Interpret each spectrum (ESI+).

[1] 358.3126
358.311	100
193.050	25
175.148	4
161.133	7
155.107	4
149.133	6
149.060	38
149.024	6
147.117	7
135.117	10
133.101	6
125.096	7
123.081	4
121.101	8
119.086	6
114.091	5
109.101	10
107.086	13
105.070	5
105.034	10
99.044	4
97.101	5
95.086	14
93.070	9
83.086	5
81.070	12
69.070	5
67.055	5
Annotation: Low-mass fragments fit 161.133 C12H17+, 135.117 C10H15+, 121.101 C9H13+, 109.101 C8H13+, 107.086 C8H11+, 95.086 C7H11+, 93.070 C7H9+, 81.070 C6H9+. Retention 3.3 min.

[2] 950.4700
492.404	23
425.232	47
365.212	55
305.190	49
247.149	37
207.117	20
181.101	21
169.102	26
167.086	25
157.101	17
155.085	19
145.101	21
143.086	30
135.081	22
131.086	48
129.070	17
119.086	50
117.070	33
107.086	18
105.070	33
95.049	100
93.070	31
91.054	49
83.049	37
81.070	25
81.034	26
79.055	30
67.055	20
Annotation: Low-mass fragments fit 143.086 C11H11+, 131.086 C10H11+, 119.086 C9H11+, 117.070 C9H9+, 105.070 C8H9+, 93.070 C7H9+, 91.054 C7H7+, 79.055 C6H7+. Commonly read as 91.054 (benzyl or tropylium), though other structures fit. Retention 3.7 min.

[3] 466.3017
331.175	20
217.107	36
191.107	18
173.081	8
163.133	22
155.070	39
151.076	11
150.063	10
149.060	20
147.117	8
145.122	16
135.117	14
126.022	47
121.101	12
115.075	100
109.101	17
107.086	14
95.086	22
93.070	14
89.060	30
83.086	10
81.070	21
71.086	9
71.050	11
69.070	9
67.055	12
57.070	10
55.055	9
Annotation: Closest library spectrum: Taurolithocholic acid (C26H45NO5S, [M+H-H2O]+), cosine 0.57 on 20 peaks; too weak to name it. Low-mass fragments fit 163.133 C8H19O3+, 135.117 C10H15+, 109.101 C8H13+, 107.086 C8H11+, 95.086 C7H11+, 93.070 C7H9+, 89.060 C4H9O2+, 81.070 C6H9+. Commonly read as 89.060 (polyethylene glycol unit), though other structures fit. Retention 4.0 min.

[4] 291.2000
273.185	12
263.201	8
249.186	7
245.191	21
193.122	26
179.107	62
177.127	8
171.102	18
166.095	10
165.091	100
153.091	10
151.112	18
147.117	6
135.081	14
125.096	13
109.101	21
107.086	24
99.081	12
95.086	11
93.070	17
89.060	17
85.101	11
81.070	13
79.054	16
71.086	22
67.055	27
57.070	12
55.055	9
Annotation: Low-mass fragments fit 89.060 C4H9O2+, 85.101 C6H13+, 81.070 C6H9+, 79.054 C6H7+, 71.086 C5H11+, 67.055 C5H7+, 57.070 C4H9+, 55.055 C4H7+. Commonly read as 89.060 (polyethylene glycol unit), though other structures fit. Retention 4.1 min.

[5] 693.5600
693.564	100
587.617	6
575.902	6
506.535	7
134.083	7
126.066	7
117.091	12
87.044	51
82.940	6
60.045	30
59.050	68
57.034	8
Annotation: Tentative composition C40H78NaO7+. Another ion of the same compound would help confirm this. Estimated probability 0.53. Retention 6.4 min.

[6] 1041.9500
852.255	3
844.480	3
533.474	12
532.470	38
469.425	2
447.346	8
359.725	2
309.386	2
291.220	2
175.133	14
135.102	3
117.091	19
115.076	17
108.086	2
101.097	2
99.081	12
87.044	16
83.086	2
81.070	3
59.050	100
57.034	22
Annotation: Probably Cer 32:1;O2, C32H63NO3, as [2M+Na]+. Another ion of the same compound would help confirm this. Estimated probability 0.87. Retention 6.4 min.

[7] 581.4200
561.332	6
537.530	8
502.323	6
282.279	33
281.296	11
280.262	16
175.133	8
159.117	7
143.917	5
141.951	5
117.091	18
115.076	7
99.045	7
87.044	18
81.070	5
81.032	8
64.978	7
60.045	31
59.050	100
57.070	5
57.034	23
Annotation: Low-mass fragments fit 159.117 C12H15+, 99.045 C5H7O2+, 87.044 C4H7O2+, 60.045 C2H6NO+, 59.050 C3H7O+, 57.070 C4H9+, 57.034 C3H5O+. Retention 6.6 min.

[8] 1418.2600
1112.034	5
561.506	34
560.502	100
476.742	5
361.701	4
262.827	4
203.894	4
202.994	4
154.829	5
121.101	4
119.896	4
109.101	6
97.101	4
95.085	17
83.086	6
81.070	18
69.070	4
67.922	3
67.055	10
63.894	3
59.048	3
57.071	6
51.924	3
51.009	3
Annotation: Low-mass fragments fit 109.101 C8H13+, 95.085 C7H11+, 83.086 C6H11+, 81.070 C6H9+, 67.055 C5H7+, 57.071 C4H9+. Retention 7.0 min.

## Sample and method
Organism or sample type: Homo sapiens
MS platform: Q Exactive
Run details: method: C18 reverse phase, positive ESI, Q Exactive; time: day 1; extract: ethanol-water (9:1); material: feces
